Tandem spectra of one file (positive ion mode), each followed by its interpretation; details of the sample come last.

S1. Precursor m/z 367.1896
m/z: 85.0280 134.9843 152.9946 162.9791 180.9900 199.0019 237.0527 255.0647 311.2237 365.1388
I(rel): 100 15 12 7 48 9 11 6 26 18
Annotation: Likely formula C16H31O7P ([M+H]+, ion C16H32O7P+). Estimated probability 0.73. RT 4.4 min.
Assigned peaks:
  m/z 237.0527 C8H14O6P+
  m/z 180.9900 C4H6O6P+
  m/z 162.9791 C4H4O5P+
  m/z 152.9946 C3H6O5P+
  m/z 134.9843 C3H4O4P+
  m/z 85.0280 C4H5O2+

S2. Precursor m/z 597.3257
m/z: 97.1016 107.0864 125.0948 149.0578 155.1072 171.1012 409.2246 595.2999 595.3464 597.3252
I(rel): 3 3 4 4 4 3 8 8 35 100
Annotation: Ion formula C29H50NaO11+; adduct and structure open. Another ion of the same compound would help confirm this. RT 4.4 min.

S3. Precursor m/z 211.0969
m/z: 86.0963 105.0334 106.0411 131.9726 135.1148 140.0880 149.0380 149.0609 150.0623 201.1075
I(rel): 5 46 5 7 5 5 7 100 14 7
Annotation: Ion formula C11H15O4+; adduct and structure open. This scan alone may not settle the call. RT 4.4 min.

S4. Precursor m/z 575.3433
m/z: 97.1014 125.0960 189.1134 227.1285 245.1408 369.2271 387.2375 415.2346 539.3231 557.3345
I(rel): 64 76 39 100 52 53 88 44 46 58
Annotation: Best ion formula, uncertain: C29H51O11+. RT 4.4 min.
Assigned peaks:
  m/z 539.3231 C29H47O9+
  m/z 387.2375 C20H35O7+
  m/z 369.2271 C20H33O6+
  m/z 227.1285 C12H19O4+
  m/z 125.0960 C8H13O+
  m/z 97.1014 C7H13+

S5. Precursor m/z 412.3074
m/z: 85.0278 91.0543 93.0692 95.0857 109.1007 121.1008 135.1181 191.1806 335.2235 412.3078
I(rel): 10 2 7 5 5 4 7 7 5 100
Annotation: Best ion formula, uncertain: C23H42NO5+. Estimated probability 0.68. RT 4.4 min.
Assigned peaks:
  m/z 412.3078 C23H42NO5+ (precursor)
  m/z 121.1008 C9H13+
  m/z 109.1007 C8H13+
  m/z 95.0857 C7H11+
  m/z 93.0692 C7H9+
  m/z 91.0543 C7H7+
  m/z 85.0278 C4H5O2+

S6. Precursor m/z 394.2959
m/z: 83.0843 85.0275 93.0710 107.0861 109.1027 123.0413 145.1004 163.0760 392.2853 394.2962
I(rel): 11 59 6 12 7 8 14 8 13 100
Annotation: Best ion formula, uncertain: C23H40NO4+. Estimated probability 0.79. RT 4.4 min.
Assigned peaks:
  m/z 394.2962 C23H40NO4+ (precursor)
  m/z 163.0760 C10H11O2+
  m/z 145.1004 C11H13+
  m/z 107.0861 C8H11+
  m/z 85.0275 C4H5O2+

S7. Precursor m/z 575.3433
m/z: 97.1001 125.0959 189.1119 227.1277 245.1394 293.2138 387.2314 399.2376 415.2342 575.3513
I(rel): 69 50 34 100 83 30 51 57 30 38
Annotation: Best ion formula, uncertain: C29H51O11+. This scan alone may not settle the call. RT 4.4 min.

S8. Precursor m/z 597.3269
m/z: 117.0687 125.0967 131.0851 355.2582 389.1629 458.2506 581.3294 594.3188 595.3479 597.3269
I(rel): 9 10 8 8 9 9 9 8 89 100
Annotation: Best ion formula, uncertain: C29H50NaO11+. Another ion of the same compound would help confirm this. RT 4.4 min.

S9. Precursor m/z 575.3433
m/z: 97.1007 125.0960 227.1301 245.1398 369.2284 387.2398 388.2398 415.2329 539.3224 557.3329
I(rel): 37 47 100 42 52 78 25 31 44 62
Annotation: Best ion formula, uncertain: C29H51O11+. This scan alone may not settle the call. RT 4.4 min.

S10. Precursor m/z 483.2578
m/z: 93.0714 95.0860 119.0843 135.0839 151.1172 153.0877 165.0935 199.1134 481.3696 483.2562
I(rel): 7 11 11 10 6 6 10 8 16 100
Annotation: Ion formula C23H40NaO9+; adduct and structure open. Another ion of the same compound would help confirm this. RT 4.5 min.

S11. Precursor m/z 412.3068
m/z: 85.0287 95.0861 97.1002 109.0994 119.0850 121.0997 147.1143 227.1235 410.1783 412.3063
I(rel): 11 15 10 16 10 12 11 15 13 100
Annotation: Best ion formula, uncertain: C23H42NO5+. RT 4.4 min.

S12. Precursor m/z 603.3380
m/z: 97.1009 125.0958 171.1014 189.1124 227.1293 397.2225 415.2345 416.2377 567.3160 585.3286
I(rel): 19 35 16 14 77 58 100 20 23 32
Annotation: Ion formula C30H51O12+; adduct and structure open. Estimated probability 0.99. RT 4.5 min.
Assigned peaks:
  m/z 585.3286 C30H49O11+
  m/z 567.3160 C30H47O10+
  m/z 397.2225 C21H33O7+
  m/z 189.1124 C9H17O4+
  m/z 171.1014 C9H15O3+
  m/z 125.0958 C8H13O+
  m/z 97.1009 C7H13+

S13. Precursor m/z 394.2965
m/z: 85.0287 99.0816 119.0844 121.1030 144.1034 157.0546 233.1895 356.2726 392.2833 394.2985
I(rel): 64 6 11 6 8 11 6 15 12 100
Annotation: By mass alone: 85.0287 C4H5O2+. RT 4.4 min.

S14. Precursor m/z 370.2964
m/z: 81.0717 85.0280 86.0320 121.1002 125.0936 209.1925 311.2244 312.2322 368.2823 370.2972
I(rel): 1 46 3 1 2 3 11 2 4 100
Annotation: Ion formula C21H40NO4+; adduct and structure open. This scan alone may not settle the call. Estimated probability 0.96. RT 4.4 min.
Assigned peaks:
  m/z 370.2972 C21H40NO4+ (precursor)
  m/z 85.0280 C4H5O2+

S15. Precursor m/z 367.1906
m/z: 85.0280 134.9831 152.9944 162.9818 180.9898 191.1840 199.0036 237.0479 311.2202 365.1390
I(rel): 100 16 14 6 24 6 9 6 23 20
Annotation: By mass alone: 85.0280 C4H5O2+. RT 4.5 min.

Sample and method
Organism: Homo sapiens
Mass spectrometer: maXis
Clinical group: rotavirus vaccine responder
Recent antibiotic use: <1 month
Extract: ethanol extraction
Material: stool
Dataset: CMI - UVA Fecal Metabolomics 10.11.2018
